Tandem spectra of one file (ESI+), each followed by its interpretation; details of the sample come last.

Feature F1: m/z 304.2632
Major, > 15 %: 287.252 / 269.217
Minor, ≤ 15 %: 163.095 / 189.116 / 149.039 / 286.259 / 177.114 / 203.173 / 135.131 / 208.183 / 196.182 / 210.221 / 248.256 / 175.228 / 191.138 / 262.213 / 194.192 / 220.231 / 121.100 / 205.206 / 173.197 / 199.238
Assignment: Best ion formula, uncertain: C20H34NO+. Much of the strong signal is not assigned to this ion. It comes off at 1219 s.

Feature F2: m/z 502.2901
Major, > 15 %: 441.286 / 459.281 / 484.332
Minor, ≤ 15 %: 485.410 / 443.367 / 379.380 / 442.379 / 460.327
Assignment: Ion formula C23H46NNaO7P+; adduct and structure open. A better scan would help confirm this. It comes off at 1220 s.

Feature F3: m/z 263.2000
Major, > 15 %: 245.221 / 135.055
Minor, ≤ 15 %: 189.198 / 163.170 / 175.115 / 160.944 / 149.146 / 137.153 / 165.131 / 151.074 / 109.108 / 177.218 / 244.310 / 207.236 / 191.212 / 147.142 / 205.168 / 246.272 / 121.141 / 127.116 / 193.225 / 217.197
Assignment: Ion formula C17H27O2+; adduct and structure open. A better scan would help confirm this. Much of the strong signal is not assigned to this ion. It comes off at 1221 s.

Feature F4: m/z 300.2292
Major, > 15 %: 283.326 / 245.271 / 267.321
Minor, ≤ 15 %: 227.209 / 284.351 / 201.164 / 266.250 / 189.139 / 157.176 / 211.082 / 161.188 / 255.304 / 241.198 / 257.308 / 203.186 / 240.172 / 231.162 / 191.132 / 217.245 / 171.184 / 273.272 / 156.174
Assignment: Ion formula C18H31NNaO+; adduct and structure open. This ion alone may not settle the call. Much of the strong signal is not assigned to this ion. It comes off at 1228 s.

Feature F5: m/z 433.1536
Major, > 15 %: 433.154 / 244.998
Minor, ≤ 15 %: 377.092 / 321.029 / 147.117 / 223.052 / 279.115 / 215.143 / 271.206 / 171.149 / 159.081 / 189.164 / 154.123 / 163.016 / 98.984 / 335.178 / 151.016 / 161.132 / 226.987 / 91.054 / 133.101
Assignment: Mass differences fit C4H8 to 377.092. Low-mass fragments fit 171.149 C9H19N2O+, 154.123 C9H16NO+, 147.117 C11H15+. Ranked ion formulas (unconfirmed): C24H27NaO4P+ (score 0.14, explains 93%). It comes off at 1229 s.

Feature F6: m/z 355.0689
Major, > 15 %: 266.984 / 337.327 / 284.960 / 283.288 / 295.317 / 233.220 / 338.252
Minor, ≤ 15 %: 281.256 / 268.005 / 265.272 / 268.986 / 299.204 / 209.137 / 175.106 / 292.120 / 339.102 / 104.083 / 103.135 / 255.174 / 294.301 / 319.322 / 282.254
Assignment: Reads as siloxane background ion. A better scan would help confirm this. Confidence 0.93. It comes off at 1232 s.

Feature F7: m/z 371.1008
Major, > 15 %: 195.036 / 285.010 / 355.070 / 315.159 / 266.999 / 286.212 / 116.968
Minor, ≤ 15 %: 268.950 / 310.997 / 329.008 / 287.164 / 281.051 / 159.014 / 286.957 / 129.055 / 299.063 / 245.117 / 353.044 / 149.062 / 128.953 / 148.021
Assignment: Reads as siloxane background ion. Confidence 0.95. It comes off at 1233 s.

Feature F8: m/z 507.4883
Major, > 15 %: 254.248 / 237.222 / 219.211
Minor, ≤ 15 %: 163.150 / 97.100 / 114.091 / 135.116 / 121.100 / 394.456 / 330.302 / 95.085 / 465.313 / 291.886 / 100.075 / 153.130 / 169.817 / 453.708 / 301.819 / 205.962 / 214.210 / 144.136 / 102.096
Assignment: Ion formula C32H63N2O2+; adduct and structure open. A better scan would help confirm this. Confidence 0.94. It comes off at 1237 s.
Peak assignments: m/z 254.248 C16H32NO+ | m/z 237.222 C16H29O+ | m/z 219.211 C16H27+ | m/z 135.116 C10H15+ | m/z 121.100 C9H13+ | m/z 114.091 C6H12NO+ | m/z 100.075 C5H10NO+ | m/z 95.085 C7H11+

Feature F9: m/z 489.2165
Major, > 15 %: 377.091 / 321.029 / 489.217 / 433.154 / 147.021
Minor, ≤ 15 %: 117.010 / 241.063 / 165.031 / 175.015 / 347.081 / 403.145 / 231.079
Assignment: Mass differences fit C4H8 to 433.154. Ranked ion formulas (unconfirmed): C23H39O7P2+ (score 0.39, explains 100%); C28H35NaO4P+ (score 0.10, explains 100%). It comes off at 1238 s.

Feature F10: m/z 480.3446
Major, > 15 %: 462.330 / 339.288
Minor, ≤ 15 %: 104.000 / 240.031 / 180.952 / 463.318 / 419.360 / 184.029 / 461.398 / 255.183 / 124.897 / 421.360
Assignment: Best ion formula, uncertain: C24H51NO6P+. It comes off at 1240 s.

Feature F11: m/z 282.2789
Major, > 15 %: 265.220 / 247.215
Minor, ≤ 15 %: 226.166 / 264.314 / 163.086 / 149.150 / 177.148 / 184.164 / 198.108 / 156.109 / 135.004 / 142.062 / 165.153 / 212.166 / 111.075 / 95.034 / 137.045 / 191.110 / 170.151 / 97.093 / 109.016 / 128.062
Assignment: Best ion formula, uncertain: C18H36NO+. Much of the strong signal is not assigned to this ion. It comes off at 1242 s.

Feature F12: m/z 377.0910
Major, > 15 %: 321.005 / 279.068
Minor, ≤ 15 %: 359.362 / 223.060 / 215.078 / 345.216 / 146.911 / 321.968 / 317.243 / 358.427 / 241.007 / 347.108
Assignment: Likely calcium adduct ion: CaC17H21O7+. A better scan would help confirm this. Confidence 0.77. It comes off at 1248 s.

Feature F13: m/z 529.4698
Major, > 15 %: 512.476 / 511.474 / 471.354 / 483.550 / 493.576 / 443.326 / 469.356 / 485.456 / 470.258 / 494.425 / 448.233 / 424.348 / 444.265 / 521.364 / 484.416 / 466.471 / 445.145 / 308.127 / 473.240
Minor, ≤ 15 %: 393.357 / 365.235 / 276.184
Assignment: Ion formula C32H62N2NaO2+; adduct and structure open. This ion alone may not settle the call. Much of the strong signal is not assigned to this ion. It comes off at 1250 s.

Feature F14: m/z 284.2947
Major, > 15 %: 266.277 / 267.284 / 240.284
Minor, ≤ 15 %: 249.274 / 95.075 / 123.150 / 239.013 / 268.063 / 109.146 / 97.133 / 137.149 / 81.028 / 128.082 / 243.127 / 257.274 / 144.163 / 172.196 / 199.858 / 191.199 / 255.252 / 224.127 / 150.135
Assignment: Best ion formula, uncertain: C18H38NO+. Much of the strong signal is not assigned to this ion. It comes off at 1256 s.

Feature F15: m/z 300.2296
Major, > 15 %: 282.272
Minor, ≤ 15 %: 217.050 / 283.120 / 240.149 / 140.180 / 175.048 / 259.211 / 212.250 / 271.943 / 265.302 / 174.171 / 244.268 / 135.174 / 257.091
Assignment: Ion formula C18H31NNaO+; adduct and structure open. This ion alone may not settle the call. Much of the strong signal is not assigned to this ion. It comes off at 1259 s.

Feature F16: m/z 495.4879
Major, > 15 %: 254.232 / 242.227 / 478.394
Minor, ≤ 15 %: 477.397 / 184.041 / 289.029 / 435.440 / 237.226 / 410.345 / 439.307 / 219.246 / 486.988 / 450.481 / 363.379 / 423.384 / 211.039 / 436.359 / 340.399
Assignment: Best ion formula, uncertain: C31H63N2O2+. A better scan would help confirm this. Much of the strong signal is not assigned to this ion. It comes off at 1261 s.

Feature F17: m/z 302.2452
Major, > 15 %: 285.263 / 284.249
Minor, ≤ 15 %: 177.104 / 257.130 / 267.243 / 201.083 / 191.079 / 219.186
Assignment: Ion formula C18H33NNaO+; adduct and structure open. This ion alone may not settle the call. It comes off at 1262 s.

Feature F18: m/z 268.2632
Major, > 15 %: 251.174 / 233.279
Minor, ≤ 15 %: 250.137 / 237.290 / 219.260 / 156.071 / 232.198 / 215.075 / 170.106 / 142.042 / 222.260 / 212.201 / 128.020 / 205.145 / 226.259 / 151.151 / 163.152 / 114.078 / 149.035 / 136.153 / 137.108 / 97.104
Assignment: Best ion formula, uncertain: C17H34NO+. A better scan would help confirm this. Much of the strong signal is not assigned to this ion. It comes off at 1267 s.

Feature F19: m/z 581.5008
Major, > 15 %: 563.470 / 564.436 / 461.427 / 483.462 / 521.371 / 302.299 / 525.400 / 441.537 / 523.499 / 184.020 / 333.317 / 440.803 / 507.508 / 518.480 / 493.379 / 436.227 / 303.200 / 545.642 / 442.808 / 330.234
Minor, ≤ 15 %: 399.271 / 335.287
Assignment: Best ion formula, uncertain: C36H66N2NaO2+. This ion alone may not settle the call. It comes off at 1275 s.

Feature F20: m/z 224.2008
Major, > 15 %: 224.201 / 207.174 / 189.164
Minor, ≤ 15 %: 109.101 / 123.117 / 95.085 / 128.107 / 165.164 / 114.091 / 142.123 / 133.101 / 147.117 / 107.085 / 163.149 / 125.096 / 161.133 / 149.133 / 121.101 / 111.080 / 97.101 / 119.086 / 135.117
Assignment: A weak lead: FA 14:2 amide, C14H25NO, [M+H]+. Confidence 0.75. It comes off at 1277 s.
Peak assignments: m/z 224.201 precursor | m/z 207.174 C14H23O+ (NH3 lost) | m/z 189.164 C14H21+ (H2O + NH3 lost) | m/z 165.164 C12H21+ (C2H5NO lost) | m/z 147.117 C11H15+ (C3H11NO lost) | m/z 142.123 C8H16NO+ (C6H10 lost) | m/z 128.107 C7H14NO+ (C7H12 lost) | m/z 123.117 C9H15+ (C5H11NO lost) | m/z 114.091 C6H12NO+ (C8H14 lost) | m/z 109.101 C8H13+ (C6H13NO lost) | m/z 95.085 C7H11+ (C7H15NO lost)

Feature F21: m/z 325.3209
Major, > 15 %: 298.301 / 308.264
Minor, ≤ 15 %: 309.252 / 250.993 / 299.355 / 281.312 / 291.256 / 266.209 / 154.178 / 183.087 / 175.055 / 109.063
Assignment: Ion formula C20H41N2O+; adduct and structure open. A better scan would help confirm this. It comes off at 1281 s.

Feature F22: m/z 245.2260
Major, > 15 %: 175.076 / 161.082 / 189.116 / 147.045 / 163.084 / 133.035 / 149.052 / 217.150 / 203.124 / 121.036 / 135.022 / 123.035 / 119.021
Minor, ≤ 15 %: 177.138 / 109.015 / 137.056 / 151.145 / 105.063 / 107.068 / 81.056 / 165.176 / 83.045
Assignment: Ion formula C18H29+; adduct and structure open. This ion alone may not settle the call. Much of the strong signal is not assigned to this ion. It comes off at 1282 s.

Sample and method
Organism: Homo sapiens
MS platform: LTQ Orbitrap Velos
Treatment: MERS-CoV delta4b mutant infection
Time: 7 hours
Material: Calu-3 2B4 cells
Method: lipidomics, positive mode
Project: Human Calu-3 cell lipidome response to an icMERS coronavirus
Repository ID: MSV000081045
